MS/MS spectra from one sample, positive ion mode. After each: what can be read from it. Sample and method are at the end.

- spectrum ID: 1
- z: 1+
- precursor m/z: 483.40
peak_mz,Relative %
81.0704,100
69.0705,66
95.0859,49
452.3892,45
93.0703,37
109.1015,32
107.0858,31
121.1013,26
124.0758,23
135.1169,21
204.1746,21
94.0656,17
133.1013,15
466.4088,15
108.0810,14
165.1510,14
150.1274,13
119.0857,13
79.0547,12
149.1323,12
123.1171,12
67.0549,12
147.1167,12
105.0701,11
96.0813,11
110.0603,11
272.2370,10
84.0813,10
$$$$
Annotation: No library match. No confident formula. Fragments with one fitting formula: 150.1274 C10H16N+, 149.1323 C11H17+, 147.1167 C11H15+, 124.0758 C7H10NO+, 123.1171 C9H15+, 119.0857 C9H11+, 110.0603 C6H8NO+, 109.1015 C8H13+, 108.0810 C7H10N+, 107.0858 C8H11+, 105.0701 C8H9+, 96.0813 C6H10N+, 95.0859 C7H11+, 94.0656 C6H8N+, 93.0703 C7H9+, 84.0813 C5H10N+, 81.0704 C6H9+, 79.0547 C6H7+, 69.0705 C5H9+, 67.0549 C5H7+. Retention 633 s.

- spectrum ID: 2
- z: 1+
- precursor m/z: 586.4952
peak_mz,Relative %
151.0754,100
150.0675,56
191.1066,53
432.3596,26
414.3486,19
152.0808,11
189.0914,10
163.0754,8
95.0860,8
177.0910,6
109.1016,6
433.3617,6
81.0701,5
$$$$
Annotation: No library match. No confident formula. Fragments with one fitting formula: 109.1016 C8H13+, 95.0860 C7H11+, 81.0701 C6H9+. Retention 628 s.

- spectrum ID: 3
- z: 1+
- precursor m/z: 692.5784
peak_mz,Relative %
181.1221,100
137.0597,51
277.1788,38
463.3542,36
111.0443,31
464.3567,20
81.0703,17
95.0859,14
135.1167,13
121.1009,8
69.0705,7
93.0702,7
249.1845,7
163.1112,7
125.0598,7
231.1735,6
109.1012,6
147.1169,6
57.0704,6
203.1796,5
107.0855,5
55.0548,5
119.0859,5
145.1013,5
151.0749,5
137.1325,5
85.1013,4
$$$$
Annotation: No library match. No confident formula. Fragments with one fitting formula: 147.1169 C11H15+, 145.1013 C11H13+, 125.0598 C7H9O2+, 119.0859 C9H11+, 111.0443 C6H7O2+, 109.1012 C8H13+, 107.0855 C8H11+, 95.0859 C7H11+, 93.0702 C7H9+, 81.0703 C6H9+, 69.0705 C5H9+, 57.0704 C4H9+, 55.0548 C4H7+. Retention 646 s.

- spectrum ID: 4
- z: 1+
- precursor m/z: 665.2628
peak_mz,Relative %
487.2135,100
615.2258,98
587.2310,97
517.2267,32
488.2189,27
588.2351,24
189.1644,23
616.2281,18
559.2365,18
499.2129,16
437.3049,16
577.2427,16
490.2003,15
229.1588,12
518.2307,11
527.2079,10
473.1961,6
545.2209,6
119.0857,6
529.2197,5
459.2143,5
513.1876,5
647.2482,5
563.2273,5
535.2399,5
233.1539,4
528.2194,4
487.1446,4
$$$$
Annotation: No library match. No confident formula. Fragments with one fitting formula: 119.0857 C9H11+. Retention 660 s.

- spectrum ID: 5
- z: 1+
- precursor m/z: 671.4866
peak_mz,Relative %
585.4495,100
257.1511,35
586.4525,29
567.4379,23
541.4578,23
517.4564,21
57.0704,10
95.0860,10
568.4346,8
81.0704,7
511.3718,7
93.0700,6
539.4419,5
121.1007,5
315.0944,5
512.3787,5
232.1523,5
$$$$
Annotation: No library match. No confident formula. Fragments with one fitting formula: 95.0860 C7H11+, 93.0700 C7H9+, 81.0704 C6H9+, 57.0704 C4H9+. Retention 622 s.

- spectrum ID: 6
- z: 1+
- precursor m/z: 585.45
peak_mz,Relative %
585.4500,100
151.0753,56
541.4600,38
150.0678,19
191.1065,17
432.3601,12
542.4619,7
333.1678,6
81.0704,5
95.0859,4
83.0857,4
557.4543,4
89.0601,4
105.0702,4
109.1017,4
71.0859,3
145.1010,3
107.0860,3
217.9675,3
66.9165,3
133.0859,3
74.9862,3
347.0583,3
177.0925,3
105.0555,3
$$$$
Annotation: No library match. No confident formula. Fragments with one fitting formula: 145.1010 C11H13+, 109.1017 C8H13+, 107.0860 C8H11+, 105.0702 C8H9+, 95.0859 C7H11+, 89.0601 C4H9O2+, 83.0857 C6H11+, 81.0704 C6H9+, 71.0859 C5H11+. Retention 630 s.

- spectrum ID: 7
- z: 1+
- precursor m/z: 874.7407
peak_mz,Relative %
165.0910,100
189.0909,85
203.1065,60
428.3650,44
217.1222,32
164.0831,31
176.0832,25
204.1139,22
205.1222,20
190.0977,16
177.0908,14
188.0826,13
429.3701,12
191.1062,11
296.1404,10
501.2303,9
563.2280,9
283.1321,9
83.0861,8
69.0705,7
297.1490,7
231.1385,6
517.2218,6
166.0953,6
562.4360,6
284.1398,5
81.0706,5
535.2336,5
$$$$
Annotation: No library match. No confident formula. Fragments with one fitting formula: 83.0861 C6H11+, 81.0706 C6H9+, 69.0705 C5H9+. Retention 658 s.

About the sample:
Organism: Euphorbiaceae
Mass spectrometer: Q-Exactive Plus
Study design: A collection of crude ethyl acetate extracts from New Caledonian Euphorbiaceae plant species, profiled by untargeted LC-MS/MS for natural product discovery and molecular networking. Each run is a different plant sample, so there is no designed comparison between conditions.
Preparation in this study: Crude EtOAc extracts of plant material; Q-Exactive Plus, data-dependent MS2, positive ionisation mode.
Material: plant crude extract
Setting: New Caledonia
Method: Q-Exactive Plus, ddMS2, positive mode
Extract: ethyl acetate
Data set: New Caledonian Euphorbiaceae part1
Accession: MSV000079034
